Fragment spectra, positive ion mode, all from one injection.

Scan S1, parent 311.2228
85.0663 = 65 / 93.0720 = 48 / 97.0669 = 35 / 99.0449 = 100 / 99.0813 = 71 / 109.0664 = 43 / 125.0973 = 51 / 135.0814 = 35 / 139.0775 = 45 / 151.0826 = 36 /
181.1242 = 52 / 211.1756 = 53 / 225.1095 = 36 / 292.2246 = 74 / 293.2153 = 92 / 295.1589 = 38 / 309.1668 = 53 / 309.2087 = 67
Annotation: Best ion formula, uncertain: C18H31O4+. A better scan would help confirm this. Some main peaks are unassigned, so the spectrum may be mixed. RT 217 s.

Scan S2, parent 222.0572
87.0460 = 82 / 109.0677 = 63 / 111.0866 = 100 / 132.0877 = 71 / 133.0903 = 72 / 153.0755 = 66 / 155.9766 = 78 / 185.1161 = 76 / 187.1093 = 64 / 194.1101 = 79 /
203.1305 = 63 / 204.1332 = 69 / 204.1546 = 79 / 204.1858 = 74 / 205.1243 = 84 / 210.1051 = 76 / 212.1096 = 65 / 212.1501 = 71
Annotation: Best ion formula, uncertain: C9H13NNaO2S+. Another ion of the same compound would help confirm this. Some main peaks are unassigned, so the spectrum may be mixed. RT 230 s.

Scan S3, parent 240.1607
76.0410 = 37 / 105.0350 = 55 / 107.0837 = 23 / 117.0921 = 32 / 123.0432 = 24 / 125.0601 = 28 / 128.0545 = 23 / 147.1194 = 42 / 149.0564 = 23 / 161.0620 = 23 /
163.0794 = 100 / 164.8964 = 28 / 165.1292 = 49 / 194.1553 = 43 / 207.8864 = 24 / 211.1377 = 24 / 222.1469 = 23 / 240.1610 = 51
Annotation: Mass differences fit CH2O2 to 194.1553. Small ions: 125.0601 C7H9O2+. No formula scored well. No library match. RT 231 s.

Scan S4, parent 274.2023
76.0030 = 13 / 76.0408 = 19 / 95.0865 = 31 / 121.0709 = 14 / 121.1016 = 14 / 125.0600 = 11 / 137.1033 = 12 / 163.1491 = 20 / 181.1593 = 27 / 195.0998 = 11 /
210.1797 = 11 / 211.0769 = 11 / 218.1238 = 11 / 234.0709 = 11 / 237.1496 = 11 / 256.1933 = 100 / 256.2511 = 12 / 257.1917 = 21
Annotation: Ion C14H28NO4+, likely [M+H]+ of C14H27NO4; structure open. RT 232 s.

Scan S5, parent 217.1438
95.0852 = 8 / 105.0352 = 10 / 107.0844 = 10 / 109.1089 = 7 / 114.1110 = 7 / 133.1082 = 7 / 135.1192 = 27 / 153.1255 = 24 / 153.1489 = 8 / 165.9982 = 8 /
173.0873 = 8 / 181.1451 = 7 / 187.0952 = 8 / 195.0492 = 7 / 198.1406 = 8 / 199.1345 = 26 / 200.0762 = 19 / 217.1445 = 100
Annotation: Small ions: 95.0852 C7H11+. No formula scored well. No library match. RT 234 s.

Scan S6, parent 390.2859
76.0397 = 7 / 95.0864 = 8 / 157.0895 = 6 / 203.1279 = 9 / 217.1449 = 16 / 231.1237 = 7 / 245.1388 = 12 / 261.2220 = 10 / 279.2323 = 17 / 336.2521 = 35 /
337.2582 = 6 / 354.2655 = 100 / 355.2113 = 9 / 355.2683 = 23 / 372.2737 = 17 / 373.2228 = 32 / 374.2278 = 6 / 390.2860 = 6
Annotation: The ion is C20H40NO6+. A better scan would help confirm this. RT 235 s.

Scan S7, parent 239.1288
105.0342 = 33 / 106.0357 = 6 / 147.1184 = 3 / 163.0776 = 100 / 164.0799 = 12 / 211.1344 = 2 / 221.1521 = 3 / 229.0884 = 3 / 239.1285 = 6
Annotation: The ion is C13H19O4+. A better scan would help confirm this. Some main peaks are unassigned, so the spectrum may be mixed. RT 235 s.

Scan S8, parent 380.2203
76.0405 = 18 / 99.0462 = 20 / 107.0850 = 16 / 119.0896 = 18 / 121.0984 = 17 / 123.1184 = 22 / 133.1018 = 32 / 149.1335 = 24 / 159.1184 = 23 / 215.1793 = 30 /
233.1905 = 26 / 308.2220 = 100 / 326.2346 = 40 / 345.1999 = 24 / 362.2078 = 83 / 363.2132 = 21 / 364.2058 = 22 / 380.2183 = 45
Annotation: Mass differences fit H2O to 362.2078. Small ions: 107.0850 C8H11+. No formula scored well. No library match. RT 235 s.

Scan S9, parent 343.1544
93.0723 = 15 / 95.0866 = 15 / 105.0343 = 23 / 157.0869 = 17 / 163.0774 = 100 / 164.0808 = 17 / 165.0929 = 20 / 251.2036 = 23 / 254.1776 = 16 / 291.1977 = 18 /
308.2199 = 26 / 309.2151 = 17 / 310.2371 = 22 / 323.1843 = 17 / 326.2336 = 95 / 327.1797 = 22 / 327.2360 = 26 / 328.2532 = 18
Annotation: Best ion formula, uncertain: C20H23O5+. Some main peaks are unassigned, so the spectrum may be mixed. RT 237 s.

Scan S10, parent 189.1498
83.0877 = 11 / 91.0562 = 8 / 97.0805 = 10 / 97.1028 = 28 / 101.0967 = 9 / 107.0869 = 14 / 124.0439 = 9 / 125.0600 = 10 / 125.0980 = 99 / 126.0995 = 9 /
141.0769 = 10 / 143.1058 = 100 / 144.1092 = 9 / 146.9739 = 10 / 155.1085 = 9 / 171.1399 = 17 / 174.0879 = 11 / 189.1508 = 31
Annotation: Best ion formula, uncertain: C10H21O3+. The call may need more than this one scan. RT 238 s.

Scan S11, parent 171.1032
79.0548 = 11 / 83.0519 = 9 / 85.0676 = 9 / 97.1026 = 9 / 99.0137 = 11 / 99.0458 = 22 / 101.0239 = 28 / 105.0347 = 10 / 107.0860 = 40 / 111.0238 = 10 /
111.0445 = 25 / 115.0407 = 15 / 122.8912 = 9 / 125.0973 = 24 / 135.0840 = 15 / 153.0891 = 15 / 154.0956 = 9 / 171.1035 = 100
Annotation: Mass differences fit CH2O2 to 125.0973, C4H8 to 115.0407, CH2O2 + H2O to 107.0860, C2H2O3 to 97.1026. Small ions: 111.0445 C6H7O2+, 107.0860 C8H11+, 101.0239 C4H5O3+, 79.0548 C6H7+. No formula scored well. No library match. RT 243 s.

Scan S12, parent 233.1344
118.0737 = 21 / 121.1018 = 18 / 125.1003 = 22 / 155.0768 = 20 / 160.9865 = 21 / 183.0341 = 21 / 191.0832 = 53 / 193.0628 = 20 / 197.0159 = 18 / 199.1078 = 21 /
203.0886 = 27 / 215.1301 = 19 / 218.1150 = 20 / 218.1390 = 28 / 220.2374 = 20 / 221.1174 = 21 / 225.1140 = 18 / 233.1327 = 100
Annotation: Best ion formula, uncertain: C18H17+. The call may need more than this one scan. RT 244 s.

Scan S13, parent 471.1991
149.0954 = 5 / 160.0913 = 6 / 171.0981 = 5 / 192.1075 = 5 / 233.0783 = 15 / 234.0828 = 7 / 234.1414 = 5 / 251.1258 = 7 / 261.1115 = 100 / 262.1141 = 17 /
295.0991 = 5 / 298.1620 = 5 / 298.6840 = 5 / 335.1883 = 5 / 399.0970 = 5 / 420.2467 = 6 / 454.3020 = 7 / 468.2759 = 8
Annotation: Best ion formula, uncertain: C24H32NaO8+. RT 244 s.
Annotated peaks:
  m/z 149.0954 C10H13O+
  m/z 171.0981 C7H16NaO3+
  m/z 233.0783 C11H14NaO4+
  m/z 261.1115 C15H17O4+

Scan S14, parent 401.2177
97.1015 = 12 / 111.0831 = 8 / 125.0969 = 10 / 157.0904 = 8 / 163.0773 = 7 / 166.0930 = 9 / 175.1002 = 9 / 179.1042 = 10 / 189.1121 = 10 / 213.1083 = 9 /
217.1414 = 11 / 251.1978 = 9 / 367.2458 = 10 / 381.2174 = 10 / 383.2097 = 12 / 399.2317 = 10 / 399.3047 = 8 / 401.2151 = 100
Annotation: Best ion formula, uncertain: C20H33O8+. RT 247 s.

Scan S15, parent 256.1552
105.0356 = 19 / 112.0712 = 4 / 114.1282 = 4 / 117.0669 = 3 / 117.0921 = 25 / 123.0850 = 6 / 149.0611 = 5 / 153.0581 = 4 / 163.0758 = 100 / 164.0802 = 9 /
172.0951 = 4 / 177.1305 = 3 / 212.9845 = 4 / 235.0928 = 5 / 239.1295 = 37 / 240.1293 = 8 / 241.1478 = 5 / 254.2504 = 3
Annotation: Best ion formula, uncertain: C13H22NO4+. A better scan would help confirm this. RT 248 s.

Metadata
Sample origin: Homo sapiens
Instrument: maXis
Preparation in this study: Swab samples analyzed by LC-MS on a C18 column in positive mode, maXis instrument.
Material: skin swab, ear
Method: C18 column, positive mode, maXis
Title: Surferbiome London
Keywords: surferbiome, american gut
Repository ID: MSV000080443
